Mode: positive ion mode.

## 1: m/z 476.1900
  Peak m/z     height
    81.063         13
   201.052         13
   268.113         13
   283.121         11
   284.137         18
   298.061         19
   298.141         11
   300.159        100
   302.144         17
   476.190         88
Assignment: Best ion formula, uncertain: C24H30NO9+. A better scan would help confirm this. RT = 2.9 min

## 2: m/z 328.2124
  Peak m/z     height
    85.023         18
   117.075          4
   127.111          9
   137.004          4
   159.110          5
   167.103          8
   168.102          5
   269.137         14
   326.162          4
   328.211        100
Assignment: Precursor loses C3H9N to 269.137. Best ion formula, uncertain: C17H30NO5+. A better scan would help confirm this. RT = 2.9 min

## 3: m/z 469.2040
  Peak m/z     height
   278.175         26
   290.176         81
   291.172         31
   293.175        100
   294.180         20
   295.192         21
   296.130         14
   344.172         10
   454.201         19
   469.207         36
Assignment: Best ion formula, uncertain: C21H34NaO10+. A better scan would help confirm this. RT = 2.9 min

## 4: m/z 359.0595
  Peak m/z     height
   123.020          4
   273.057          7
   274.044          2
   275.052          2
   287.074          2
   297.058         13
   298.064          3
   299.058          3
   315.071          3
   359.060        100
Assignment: Reads as metal adduct ion. RT = 3.0 min

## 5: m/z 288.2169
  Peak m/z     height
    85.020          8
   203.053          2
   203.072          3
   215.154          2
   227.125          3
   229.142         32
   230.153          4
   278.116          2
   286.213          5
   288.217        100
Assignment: Precursor loses C3H9N to 229.142. Best ion formula, uncertain: C15H30NO4+. RT = 3.0 min

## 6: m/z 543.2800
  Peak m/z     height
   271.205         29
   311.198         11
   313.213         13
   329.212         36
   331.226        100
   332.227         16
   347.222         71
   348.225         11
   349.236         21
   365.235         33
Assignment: Fragments: 349.236 C21H33O4+, 347.222 C21H31O4+, 331.226 C21H31O3+, 271.205 C19H27O+. C27H43O11+; most likely C27H42O11 as [M+H]+. No structure assigned. RT = 3.0 min.
Chance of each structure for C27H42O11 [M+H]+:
  0.15 CC12CCC(OC3OC(C(=O)O)C(O)C(O)C3O)CC1CCC1C2C(=O)CC2(C)C1CCC2(O)C(O)CO
  0.10 Cortolone-3-glucuronide, CC12CC(OC3OC(C(=O)O)C(O)C(O)C3O)CCC1CCC1C2C(=O)CC2(C)C1CCC2(O)C(O)CO
  0.04 CC12CCC(O)CC1CCC1C2C(O)CC2(C)C1CCC2(O)C(=O)COC1OC(C(=O)O)C(O)C(O)C1O
  0.71 something else

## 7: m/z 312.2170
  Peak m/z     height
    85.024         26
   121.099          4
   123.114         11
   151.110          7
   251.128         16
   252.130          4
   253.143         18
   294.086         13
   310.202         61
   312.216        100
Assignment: Precursor loses C3H9N to 253.143. Ion formula C17H30NO4+; adduct and structure open. RT = 3.0 min

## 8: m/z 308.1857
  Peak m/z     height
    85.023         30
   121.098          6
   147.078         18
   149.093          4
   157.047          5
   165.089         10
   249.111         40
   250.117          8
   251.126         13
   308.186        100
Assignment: Precursor loses C3H9N to 249.111. Ion formula C17H26NO4+; adduct and structure open. A better scan would help confirm this. RT = 3.0 min

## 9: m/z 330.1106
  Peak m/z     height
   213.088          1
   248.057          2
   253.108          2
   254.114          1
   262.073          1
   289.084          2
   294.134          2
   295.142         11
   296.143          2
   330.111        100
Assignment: Precursor loses HCl to 294.134. Assigned ions: 294.134 C16H16N5O+, 289.084 C14H14ClN4O+, 248.057 C12H11ClN3O+. Best ion formula, uncertain: C16H17ClN5O+. RT = 3.0 min

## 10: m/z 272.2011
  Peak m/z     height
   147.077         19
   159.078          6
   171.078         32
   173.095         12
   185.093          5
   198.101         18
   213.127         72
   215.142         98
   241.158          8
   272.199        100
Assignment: Precursor loses C3H9N to 213.127. Ion formula C18H26NO+; adduct and structure open. A better scan would help confirm this. RT = 3.0 min

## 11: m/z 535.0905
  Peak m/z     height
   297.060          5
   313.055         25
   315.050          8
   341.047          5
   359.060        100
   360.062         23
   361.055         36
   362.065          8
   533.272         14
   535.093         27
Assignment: Precursor loses C6H8O6 to 359.060. Best ion formula, uncertain: C24H21ClFN2O9+. RT = 3.0 min

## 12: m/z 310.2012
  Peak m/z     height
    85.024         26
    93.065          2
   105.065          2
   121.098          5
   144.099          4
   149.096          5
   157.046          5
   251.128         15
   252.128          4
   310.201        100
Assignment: Precursor loses C3H9N to 251.128. Peaks explained: 251.128 C14H19O4+, 149.096 C10H13O+. Ion formula C17H28NO4+; adduct and structure open. RT = 3.1 min

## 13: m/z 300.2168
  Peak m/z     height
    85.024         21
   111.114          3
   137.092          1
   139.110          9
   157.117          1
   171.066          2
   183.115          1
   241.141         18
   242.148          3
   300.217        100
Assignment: Precursor loses C3H9N to 241.141. Best ion formula, uncertain: C16H30NO4+. A better scan would help confirm this. RT = 3.1 min

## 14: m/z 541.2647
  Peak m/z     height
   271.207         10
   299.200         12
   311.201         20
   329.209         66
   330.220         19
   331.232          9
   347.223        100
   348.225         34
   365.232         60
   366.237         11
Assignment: Precursor loses C6H8O6 to 365.232. Main product ions: 365.232 C21H33O5+, 329.209 C21H29O3+, 311.201 C21H27O2+, 299.200 C20H27O2+. C27H41O11+; most likely C27H40O11 as [M+H]+. No structure assigned. RT = 3.1 min

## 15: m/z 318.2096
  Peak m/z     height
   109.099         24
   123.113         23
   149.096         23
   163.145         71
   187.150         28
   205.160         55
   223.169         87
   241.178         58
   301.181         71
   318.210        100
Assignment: Precursor loses NH3 to 301.181. Assigned ions: 301.181 C16H29O3S+, 241.178 C14H25O3+, 223.169 C14H23O2+. Best ion formula, uncertain: C16H32NO3S+. RT = 3.1 min

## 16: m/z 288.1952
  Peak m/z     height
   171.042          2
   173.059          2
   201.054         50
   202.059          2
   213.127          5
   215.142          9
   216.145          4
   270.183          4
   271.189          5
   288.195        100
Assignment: Fragments: 270.183 C18H24NO+, 215.142 C15H19O+, 213.127 C15H17O+, 173.059 C11H9O2+. Best ion formula, uncertain: C18H26NO2+. RT = 3.1 min

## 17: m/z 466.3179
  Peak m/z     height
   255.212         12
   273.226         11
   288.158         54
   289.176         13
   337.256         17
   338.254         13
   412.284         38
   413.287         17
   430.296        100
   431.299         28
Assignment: Precursor loses 2 H2O to 430.296, 3 H2O to 412.284. Assigned ions: 430.296 C26H40NO4+, 412.284 C26H38NO3+, 337.256 C17H37O6+. C26H44NO6+; most likely C26H43NO6 as [M+H]+. No structure assigned. Class: Steroids and steroid derivatives. RT = 3.1 min.
Chance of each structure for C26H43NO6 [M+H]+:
  0.22 glycohyocholic acid, CC(CCC(=O)NCC(=O)O)C1CCC2C3C(O)C(O)C4CC(O)CCC4(C)C3CCC12C
  0.07 CC(CCC(=O)NCC(=O)O)C1CCC2C3(O)CCC4CC(O)CCC4(C)C3CC(O)C12C
  0.71 something else

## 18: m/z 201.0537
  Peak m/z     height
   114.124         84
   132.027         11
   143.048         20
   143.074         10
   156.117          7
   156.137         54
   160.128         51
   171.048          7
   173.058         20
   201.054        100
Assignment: Precursor loses CO to 173.058. Best ion formula, uncertain: C12H9O3+. A better scan would help confirm this. Some main peaks are unassigned, so the spectrum may be mixed. RT = 3.1 min

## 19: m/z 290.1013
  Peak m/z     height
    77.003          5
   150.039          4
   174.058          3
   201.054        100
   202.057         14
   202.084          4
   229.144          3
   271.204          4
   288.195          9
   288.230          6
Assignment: Main product ions: 201.054 C12H9O3+, 150.039 C4H8NO5+. Best ion formula, uncertain: C15H16NO5+. RT = 3.2 min

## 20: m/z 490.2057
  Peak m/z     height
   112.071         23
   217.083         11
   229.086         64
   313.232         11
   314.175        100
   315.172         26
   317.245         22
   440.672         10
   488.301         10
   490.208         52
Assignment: Precursor loses C6H8O6 to 314.175. C25H32NO9+; most likely C25H31NO9 as [M+H]+. No structure assigned. A better scan would help confirm this. RT = 3.2 min.
Chance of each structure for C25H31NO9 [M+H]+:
  0.10 COc1cc(C=CC=CC=CC(=O)N2CCCCC2)ccc1OC1OC(C(=O)O)C(O)C(O)C1O (in silico)
  0.90 something else

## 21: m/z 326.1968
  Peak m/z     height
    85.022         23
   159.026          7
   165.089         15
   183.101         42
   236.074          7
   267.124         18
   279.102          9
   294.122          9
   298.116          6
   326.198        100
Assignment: Best ion formula, uncertain: C17H28NO5+. RT = 3.2 min

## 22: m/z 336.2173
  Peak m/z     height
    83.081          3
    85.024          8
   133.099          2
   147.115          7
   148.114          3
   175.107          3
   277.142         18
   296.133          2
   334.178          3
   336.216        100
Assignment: Precursor loses C3H9N to 277.142. Fragments: 277.142 C16H21O4+, 147.115 C11H15+. Best ion formula, uncertain: C19H30NO4+. RT = 3.2 min

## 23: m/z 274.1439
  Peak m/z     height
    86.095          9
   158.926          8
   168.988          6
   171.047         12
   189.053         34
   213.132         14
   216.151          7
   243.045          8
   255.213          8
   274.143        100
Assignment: Main product ions: 189.053 C11H9O3+, 86.095 C5H12N+. C16H20NO3+; most likely C16H19NO3 as [M+H]+. No structure assigned. RT = 3.2 min

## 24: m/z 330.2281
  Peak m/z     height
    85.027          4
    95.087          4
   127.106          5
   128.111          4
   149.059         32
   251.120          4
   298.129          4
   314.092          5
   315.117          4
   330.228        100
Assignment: Assigned ions: 149.059 C9H9O2+, 85.027 C4H5O2+. Best ion formula, uncertain: C17H32NO5+. RT = 3.2 min

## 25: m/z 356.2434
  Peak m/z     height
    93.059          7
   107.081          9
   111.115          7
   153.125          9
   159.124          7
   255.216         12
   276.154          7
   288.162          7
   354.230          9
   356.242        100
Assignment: Best ion formula, uncertain: C19H34NO5+. A better scan would help confirm this. RT = 3.2 min

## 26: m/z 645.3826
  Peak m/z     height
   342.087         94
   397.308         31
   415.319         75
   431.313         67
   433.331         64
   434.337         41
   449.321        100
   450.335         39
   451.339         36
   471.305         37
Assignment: Best ion formula, uncertain: C33H57O12+. RT = 3.2 min

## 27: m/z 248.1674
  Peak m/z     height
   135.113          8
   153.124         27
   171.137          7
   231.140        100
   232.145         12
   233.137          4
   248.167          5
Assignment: Precursor loses NH3 to 231.140. Best ion formula, uncertain: C12H26NO2S+. Another ion of the same compound would help confirm this. RT = 3.2 min

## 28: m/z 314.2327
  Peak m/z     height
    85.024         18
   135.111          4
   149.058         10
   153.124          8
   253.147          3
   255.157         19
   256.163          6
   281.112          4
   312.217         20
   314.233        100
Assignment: Precursor loses C3H9N to 255.157. Assigned ions: 255.157 C14H23O4+, 149.058 C9H9O2+. Ion formula C17H32NO4+; adduct and structure open. RT = 3.3 min

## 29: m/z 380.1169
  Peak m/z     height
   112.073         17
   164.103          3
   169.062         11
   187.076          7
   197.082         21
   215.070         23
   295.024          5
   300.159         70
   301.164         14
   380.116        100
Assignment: Precursor loses SO3 to 300.159. Best ion formula, uncertain: C18H22NO6S+. A better scan would help confirm this. RT = 3.3 min

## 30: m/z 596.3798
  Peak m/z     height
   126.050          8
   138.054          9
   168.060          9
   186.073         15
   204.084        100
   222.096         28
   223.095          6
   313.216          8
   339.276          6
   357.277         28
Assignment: Fragment formulas: 357.277 C24H37O2+, 313.216 C21H29O2+, 223.095 C12H15O4+, 222.096 C8H16NO6+, 204.084 C8H14NO5+, 138.054 C7H8NO2+. Tentatively CC(=O)NC1C(OC2CCC3(C)C(C2)C(O)CC2C4CCC(C(C)CCC(=O)O)C4(C)CCC23)OC(CO)C(O)C1O or a related isomer (C32H53NO9, [M+H]+). Class: Steroids and steroid derivatives. RT = 3.3 min.
Chance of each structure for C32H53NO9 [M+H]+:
  0.17 CC(=O)NC1C(OC2CC3C4CCC(C(C)CCC(=O)O)C4(C)CCC3C3(C)CCC(O)CC23)OC(CO)C(O)C1O
  0.17 CC(=O)NC1C(OC2CCC3(C)C(CCC4C3CC(O)C3(C)C(C(C)CCC(=O)O)CCC43)C2)OC(CO)C(O)C1O
  0.10 CC(=O)NC1C(OC2CCC3(C)C(C2)CC(O)C2C3CCC3(C)C(C(C)CCC(=O)O)CCC23)OC(CO)C(O)C1O
  0.08 CC(=O)NC1C(OC2CCC3(C)C(C2)C(O)CC2C4CCC(C(C)CCC(=O)O)C4(C)CCC23)OC(CO)C(O)C1O
  0.07 CC(=O)NC1C(OC2CC3CC(O)CCC3(C)C3CCC4(C)C(C(C)CCC(=O)O)CCC4C23)OC(CO)C(O)C1O
  0.41 something else

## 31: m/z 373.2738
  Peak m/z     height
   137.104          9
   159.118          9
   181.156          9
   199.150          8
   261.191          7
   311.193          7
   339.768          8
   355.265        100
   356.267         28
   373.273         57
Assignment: Ion formula C24H37O3+; adduct and structure open. A better scan would help confirm this. RT = 3.3 min

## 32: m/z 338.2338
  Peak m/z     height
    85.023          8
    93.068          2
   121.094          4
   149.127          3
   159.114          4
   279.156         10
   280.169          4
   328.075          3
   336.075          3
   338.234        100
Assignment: Best ion formula, uncertain: C19H32NO4+. A better scan would help confirm this. RT = 3.3 min

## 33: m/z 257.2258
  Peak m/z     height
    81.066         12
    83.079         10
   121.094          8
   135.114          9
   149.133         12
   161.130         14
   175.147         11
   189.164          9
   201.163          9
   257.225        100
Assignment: Precursor loses C4H8 to 201.163. Peaks explained: 201.163 C15H21+, 175.147 C13H19+, 149.133 C11H17+. Best ion formula, uncertain: C19H29+. RT = 3.4 min

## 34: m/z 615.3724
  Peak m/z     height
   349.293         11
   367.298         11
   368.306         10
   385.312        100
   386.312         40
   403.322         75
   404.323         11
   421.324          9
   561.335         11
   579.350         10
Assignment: Ion formula C32H55O11+; adduct and structure open. A better scan would help confirm this. RT = 3.4 min

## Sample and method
Sample origin: Homo sapiens
Acquired on: maXis
Material: urine
Clinical group: healthy
Dataset: DrugMetabolism
